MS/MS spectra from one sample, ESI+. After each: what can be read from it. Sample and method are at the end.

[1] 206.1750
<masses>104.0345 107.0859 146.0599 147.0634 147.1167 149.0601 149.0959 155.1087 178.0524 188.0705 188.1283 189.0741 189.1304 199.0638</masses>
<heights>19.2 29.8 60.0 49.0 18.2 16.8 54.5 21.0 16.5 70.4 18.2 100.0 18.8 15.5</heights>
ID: Ion formula probably C10H24NO3+. Some main peaks are unassigned, so the spectrum may be mixed. Retention time: 1.0 min.

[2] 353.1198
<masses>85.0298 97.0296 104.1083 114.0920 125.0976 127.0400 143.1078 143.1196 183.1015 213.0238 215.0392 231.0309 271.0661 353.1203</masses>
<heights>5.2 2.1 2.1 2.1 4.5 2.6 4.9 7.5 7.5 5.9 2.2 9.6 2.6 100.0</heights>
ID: Ion formula probably C15H22NaO8+. This scan alone may not settle the call. Retention time: 1.0 min.

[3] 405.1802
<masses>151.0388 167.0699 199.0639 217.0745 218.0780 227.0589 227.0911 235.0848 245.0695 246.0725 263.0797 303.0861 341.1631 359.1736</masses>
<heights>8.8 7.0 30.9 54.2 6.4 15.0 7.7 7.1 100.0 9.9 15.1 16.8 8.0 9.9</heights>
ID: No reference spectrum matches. Ranked ion formulas (unconfirmed): C16H29N4O6S+ 0.19. Retention time: 1.0 min.

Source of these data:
Source given for the study: drinking fountain
MS platform: Q Exactive
Preparation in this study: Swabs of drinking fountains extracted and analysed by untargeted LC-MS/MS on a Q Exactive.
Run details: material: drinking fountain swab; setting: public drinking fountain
Data set: Wide MS Course Human Habitat Group 5
Accession: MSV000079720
